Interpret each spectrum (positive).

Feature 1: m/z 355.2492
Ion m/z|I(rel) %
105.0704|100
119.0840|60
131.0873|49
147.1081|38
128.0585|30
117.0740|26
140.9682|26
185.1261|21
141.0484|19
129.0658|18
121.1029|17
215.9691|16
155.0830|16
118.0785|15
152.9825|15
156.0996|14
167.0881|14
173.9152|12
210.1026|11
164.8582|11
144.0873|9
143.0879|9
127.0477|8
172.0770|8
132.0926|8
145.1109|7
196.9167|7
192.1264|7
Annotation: Ion formula probably C20H35O5+. This scan alone may not settle the call. Some main peaks are unassigned, so the spectrum may be mixed. RT 1676 s.

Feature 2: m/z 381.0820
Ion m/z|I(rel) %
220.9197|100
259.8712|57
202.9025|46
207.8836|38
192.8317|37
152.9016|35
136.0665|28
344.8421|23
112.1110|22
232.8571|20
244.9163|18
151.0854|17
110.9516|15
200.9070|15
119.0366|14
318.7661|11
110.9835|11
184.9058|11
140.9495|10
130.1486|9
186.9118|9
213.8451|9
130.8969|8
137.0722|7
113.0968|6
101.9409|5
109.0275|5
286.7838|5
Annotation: Likely inorganic or metal-containing ion. RT 210 s.

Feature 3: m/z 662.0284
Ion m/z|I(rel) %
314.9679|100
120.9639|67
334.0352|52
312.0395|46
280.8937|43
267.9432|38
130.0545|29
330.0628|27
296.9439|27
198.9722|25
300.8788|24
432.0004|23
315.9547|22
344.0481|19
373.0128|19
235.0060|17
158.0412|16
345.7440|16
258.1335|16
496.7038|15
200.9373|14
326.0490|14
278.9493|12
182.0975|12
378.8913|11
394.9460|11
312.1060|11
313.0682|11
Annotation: Ion formula probably C15H24N5NaO17P3+. RT 322 s.
Possible structures for C15H24N5O17P3 [M+Na]+ (probability): ADP-ribose 2'-phosphate, Nc1ncnc2c1ncn2C1OC(COP(=O)(O)OP(=O)(O)OC2OC(CO)C(O)C2O)C(O)C1OP(=O)(O)O: 0.18 | ADP-ribose 1''-phosphate, Nc1ncnc2c1ncn2C1OC(COP(=O)(O)OP(=O)(O)OCC2OC(OP(=O)(O)O)C(O)C2O)C(O)C1O: 0.10 | Nc1ncnc2c1ncn2C1OC(COP(=O)(O)OP(=O)(O)OP(=O)(O)OCC2OC(O)C(O)C2O)C(O)C1O: 0.05 | Nc1ncnc2c1ncn2C1OC(COP(=O)(O)OP(=O)(O)OCC2OC(O)C(O)C2O)C(O)C1OP(=O)(O)O: 0.05 | something else: 0.62

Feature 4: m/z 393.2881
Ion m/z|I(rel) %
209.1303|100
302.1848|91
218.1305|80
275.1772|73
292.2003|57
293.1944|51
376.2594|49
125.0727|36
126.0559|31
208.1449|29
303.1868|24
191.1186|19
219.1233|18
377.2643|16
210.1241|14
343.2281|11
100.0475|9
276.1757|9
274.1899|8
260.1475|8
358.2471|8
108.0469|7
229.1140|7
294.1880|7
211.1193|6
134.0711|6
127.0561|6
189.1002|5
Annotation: Ion formula probably C21H37N4O3+. RT 2042 s.

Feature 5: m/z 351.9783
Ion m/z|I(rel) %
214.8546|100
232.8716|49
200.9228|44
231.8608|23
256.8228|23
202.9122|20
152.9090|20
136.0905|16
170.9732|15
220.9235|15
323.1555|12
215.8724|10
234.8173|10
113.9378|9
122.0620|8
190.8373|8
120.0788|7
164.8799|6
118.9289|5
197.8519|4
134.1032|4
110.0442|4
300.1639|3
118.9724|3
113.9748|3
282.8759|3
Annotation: Likely inorganic or metal-containing ion. RT 413 s.

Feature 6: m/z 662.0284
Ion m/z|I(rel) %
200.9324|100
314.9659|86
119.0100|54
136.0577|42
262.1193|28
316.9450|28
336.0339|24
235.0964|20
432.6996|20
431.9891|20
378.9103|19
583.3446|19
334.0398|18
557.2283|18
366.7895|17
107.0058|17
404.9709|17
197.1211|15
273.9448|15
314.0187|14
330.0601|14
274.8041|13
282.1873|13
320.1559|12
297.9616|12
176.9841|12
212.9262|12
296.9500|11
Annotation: Ion formula probably C15H24N5NaO17P3+. RT 192 s.
Possible structures for C15H24N5O17P3 [M+Na]+ (probability): ADP-ribose 2'-phosphate, Nc1ncnc2c1ncn2C1OC(COP(=O)(O)OP(=O)(O)OC2OC(CO)C(O)C2O)C(O)C1OP(=O)(O)O: 0.13 | ADP-ribose 1''-phosphate, Nc1ncnc2c1ncn2C1OC(COP(=O)(O)OP(=O)(O)OCC2OC(OP(=O)(O)O)C(O)C2O)C(O)C1O: 0.12 | Nc1ncnc2c1ncn2C1OC(COP(=O)(O)OP(=O)(O)OCC2OC(O)C(O)C2O)C(O)C1OP(=O)(O)O: 0.06 | Nc1ncnc2c1ncn2C1OC(COP(=O)(O)OP(=O)(O)O)C(O)C1OC1OC(COP(=O)(O)O)C(O)C1O: 0.04 | N=c1c2ncn(C3OC(COP(=O)(O)O)C(O)C3OP(=O)(O)O)c2ncn1C1OC(COP(=O)(O)O)C(O)C1O: 0.04 | something else: 0.61

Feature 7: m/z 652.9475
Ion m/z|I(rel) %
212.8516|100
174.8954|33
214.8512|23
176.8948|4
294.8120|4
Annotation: Likely inorganic or metal-containing ion. RT 144 s.

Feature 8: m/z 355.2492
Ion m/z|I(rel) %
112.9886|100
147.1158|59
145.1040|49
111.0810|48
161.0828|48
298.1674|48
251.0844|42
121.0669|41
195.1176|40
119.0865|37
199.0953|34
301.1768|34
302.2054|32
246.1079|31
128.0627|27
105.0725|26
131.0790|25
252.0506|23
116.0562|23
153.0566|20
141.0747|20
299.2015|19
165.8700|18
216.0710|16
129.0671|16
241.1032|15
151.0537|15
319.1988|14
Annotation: The ion is C20H35O5+. This scan alone may not settle the call. Some main peaks are unassigned, so the spectrum may be mixed. RT 1627 s.

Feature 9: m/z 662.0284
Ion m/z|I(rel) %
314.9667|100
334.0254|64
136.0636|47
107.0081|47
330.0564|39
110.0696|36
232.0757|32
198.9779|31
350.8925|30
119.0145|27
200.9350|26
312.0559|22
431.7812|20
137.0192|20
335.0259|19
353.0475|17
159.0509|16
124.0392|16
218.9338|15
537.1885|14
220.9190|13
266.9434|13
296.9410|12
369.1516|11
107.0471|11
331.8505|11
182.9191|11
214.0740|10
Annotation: Ion formula probably C15H24N5NaO17P3+. RT 256 s.
Possible structures for C15H24N5O17P3 [M+Na]+ (probability): ADP-ribose 1''-phosphate, Nc1ncnc2c1ncn2C1OC(COP(=O)(O)OP(=O)(O)OCC2OC(OP(=O)(O)O)C(O)C2O)C(O)C1O: 0.13 | ADP-ribose 2'-phosphate, Nc1ncnc2c1ncn2C1OC(COP(=O)(O)OP(=O)(O)OC2OC(CO)C(O)C2O)C(O)C1OP(=O)(O)O: 0.10 | Nc1ncnc2c1ncn2C1OC(COP(=O)(O)OP(=O)(O)OCC2OC(O)C(O)C2O)C(O)C1OP(=O)(O)O: 0.07 | Nc1ncnc2c1ncn2C1OC(COP(=O)(O)OP(=O)(O)OCC(O)C(O)C(O)C=O)C(O)C1OP(=O)(O)O: 0.04 | something else: 0.66
Assigned peaks: 107.0471 = C5H8NaO+ | 110.0696 = C3H9N3Na+ | 124.0392 = C6H6NO2+ | 137.0192 = C2H5N2O5+

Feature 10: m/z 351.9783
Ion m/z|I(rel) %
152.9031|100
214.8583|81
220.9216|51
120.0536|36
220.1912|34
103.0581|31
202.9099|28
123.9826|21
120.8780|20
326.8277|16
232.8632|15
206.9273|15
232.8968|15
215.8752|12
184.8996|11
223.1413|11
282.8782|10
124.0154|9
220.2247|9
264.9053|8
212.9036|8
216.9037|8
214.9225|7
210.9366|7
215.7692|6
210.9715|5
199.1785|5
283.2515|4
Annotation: Likely inorganic or metal-containing ion. RT 307 s.

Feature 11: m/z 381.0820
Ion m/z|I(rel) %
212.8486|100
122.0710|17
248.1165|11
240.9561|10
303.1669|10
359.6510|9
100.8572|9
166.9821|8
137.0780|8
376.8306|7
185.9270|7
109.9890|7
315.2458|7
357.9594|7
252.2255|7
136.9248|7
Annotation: Likely inorganic or metal-containing ion. RT 122 s.

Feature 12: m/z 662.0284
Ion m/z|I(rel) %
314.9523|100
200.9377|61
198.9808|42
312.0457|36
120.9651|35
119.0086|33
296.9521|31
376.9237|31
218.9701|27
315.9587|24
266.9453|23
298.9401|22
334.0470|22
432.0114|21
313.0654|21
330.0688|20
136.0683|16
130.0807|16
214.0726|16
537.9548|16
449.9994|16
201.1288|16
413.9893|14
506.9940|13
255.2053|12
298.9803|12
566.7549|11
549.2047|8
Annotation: Ion formula probably C15H24N5NaO17P3+. RT 280 s.
Possible structures for C15H24N5O17P3 [M+Na]+ (probability): ADP-ribose 2'-phosphate, Nc1ncnc2c1ncn2C1OC(COP(=O)(O)OP(=O)(O)OC2OC(CO)C(O)C2O)C(O)C1OP(=O)(O)O: 0.20 | ADP-ribose 1''-phosphate, Nc1ncnc2c1ncn2C1OC(COP(=O)(O)OP(=O)(O)OCC2OC(OP(=O)(O)O)C(O)C2O)C(O)C1O: 0.07 | Nc1ncnc2c1ncn2C1OC(COP(=O)(O)OP(=O)(O)OCC2OC(O)C(O)C2O)C(O)C1OP(=O)(O)O: 0.06 | Nc1ncnc2c1ncn2C1OC(COP(=O)(O)OP(=O)(O)O)C(O)C1OC1OC(COP(=O)(O)O)C(O)C1O: 0.03 | Nc1ncnc2c1ncn2C1OC(COP(=O)(O)OP(=O)(O)OCC(O)C(O)C(O)C=O)C(O)C1OP(=O)(O)O: 0.03 | something else: 0.61
Assigned peaks: 119.0086 = C2H3N2O4+ | 537.9548 = C10H16NNaO17P3+

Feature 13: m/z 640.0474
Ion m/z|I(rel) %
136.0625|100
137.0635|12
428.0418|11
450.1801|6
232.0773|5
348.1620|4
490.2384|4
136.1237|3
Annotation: Tentatively Nc1ncnc2c1ncn2C1OC(COP(=O)(O)OP(=O)(O)OCC(O)C(O)C(O)C=O)C(O)C1OP(=O)(O)O or a related isomer (C15H24N5O17P3, [M+H]+). RT 784 s.
Possible structures for C15H24N5O17P3 [M+H]+ (probability): Nc1ncnc2c1ncn2C1OC(COP(=O)(O)OP(=O)(O)OCC(O)C(O)C(O)C=O)C(O)C1OP(=O)(O)O: 0.07 | Nc1ncnc2c1ncn2C1OC(COP(=O)(O)OP(=O)(O)OCC2OC(O)C(O)C2O)C(O)C1OP(=O)(O)O: 0.05 | ADP-ribose 2'-phosphate, Nc1ncnc2c1ncn2C1OC(COP(=O)(O)OP(=O)(O)OC2OC(CO)C(O)C2O)C(O)C1OP(=O)(O)O: 0.03 | something else: 0.85
Assigned peaks: 136.0625 = C5H6N5+

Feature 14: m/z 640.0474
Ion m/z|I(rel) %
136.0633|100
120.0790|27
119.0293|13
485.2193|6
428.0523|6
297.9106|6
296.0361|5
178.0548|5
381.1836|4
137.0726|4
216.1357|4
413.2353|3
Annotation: Ion formula probably C15H25N5O17P3+. RT 890 s.
Possible structures for C15H24N5O17P3 [M+H]+ (probability): ADP-ribose 1''-phosphate, Nc1ncnc2c1ncn2C1OC(COP(=O)(O)OP(=O)(O)OCC2OC(OP(=O)(O)O)C(O)C2O)C(O)C1O: 0.10 | ADP-ribose 2'-phosphate, Nc1ncnc2c1ncn2C1OC(COP(=O)(O)OP(=O)(O)OC2OC(CO)C(O)C2O)C(O)C1OP(=O)(O)O: 0.04 | Nc1ncnc2c1ncn2C1OC(COP(=O)(O)OP(=O)(O)OCC2OC(O)C(O)C2O)C(O)C1OP(=O)(O)O: 0.03 | something else: 0.83
Assigned peaks: 296.0361 = C11H12N3O3P2+

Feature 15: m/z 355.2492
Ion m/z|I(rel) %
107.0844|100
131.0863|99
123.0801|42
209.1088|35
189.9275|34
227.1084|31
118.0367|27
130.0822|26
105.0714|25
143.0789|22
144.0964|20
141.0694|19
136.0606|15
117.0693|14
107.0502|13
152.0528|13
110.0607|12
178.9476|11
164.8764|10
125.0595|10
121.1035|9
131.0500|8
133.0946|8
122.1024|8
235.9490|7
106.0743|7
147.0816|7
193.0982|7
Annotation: Ion formula probably C20H35O5+. RT 1721 s.

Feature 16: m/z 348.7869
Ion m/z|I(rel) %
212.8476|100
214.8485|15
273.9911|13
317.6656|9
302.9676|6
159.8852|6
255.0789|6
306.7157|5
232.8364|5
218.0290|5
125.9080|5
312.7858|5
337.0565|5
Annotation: Likely inorganic or metal-containing ion. RT 128 s.

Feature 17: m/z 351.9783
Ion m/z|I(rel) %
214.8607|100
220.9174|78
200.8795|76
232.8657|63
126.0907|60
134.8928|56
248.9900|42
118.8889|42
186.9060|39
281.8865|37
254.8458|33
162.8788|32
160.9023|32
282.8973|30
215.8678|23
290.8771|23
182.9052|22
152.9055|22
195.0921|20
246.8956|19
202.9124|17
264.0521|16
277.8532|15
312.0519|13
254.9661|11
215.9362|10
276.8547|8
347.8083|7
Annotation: Likely inorganic or metal-containing ion. RT 368 s.

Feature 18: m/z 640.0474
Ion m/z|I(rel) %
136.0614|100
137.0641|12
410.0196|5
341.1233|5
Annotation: Tentatively Nc1ncnc2c1ncn2C1OC(COP(=O)(O)OP(=O)(O)OCC(O)C(O)C(O)C=O)C(O)C1OP(=O)(O)O or a related isomer (C15H24N5O17P3, [M+H]+). Likely class: Purine nucleotides. RT 651 s.
Possible structures for C15H24N5O17P3 [M+H]+ (probability): Nc1ncnc2c1ncn2C1OC(COP(=O)(O)OP(=O)(O)OCC(O)C(O)C(O)C=O)C(O)C1OP(=O)(O)O: 0.06 | Nc1ncnc2c1ncn2C1OC(COP(=O)(O)OP(=O)(O)OCC2OC(O)C(O)C2O)C(O)C1OP(=O)(O)O: 0.05 | ADP-ribose 2'-phosphate, Nc1ncnc2c1ncn2C1OC(COP(=O)(O)OP(=O)(O)OC2OC(CO)C(O)C2O)C(O)C1OP(=O)(O)O: 0.03 | something else: 0.86
Assigned peaks: 341.1233 = C10H22N4O7P+

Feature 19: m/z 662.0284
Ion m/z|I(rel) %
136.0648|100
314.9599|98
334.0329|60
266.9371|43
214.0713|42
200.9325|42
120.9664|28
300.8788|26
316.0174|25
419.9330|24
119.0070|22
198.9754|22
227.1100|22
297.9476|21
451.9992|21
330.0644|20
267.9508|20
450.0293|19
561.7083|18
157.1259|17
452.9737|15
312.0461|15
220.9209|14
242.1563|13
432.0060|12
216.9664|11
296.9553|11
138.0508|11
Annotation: Ion formula probably C15H24N5NaO17P3+. Likely class: Purine nucleotides. RT 219 s.
Possible structures for C15H24N5O17P3 [M+Na]+ (probability): ADP-ribose 2'-phosphate, Nc1ncnc2c1ncn2C1OC(COP(=O)(O)OP(=O)(O)OC2OC(CO)C(O)C2O)C(O)C1OP(=O)(O)O: 0.13 | ADP-ribose 1''-phosphate, Nc1ncnc2c1ncn2C1OC(COP(=O)(O)OP(=O)(O)OCC2OC(OP(=O)(O)O)C(O)C2O)C(O)C1O: 0.13 | Nc1ncnc2c1ncn2C1OC(COP(=O)(O)OP(=O)(O)OCC2OC(O)C(O)C2O)C(O)C1OP(=O)(O)O: 0.07 | Nc1ncnc2c1ncn2C1OC(COP(=O)(O)OP(=O)(O)OCC(O)C(O)C(O)C=O)C(O)C1OP(=O)(O)O: 0.07 | Nc1ncnc2c1ncn2C1OC(COP(=O)(O)OP(=O)(O)OP(=O)(O)OCC2OC(O)C(O)C2O)C(O)C1O: 0.04 | something else: 0.56
Assigned peaks: 198.9754 = C2H4N2O7P+

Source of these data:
Listed for the study as a whole: mouse, rat, dog, Homo sapiens
Mass spectrometer: 6530 QTOF
This injection: time: 4 hours; material: liver microsomes
Study: sildenafil 5 species in vitro 4 hours data.
Repository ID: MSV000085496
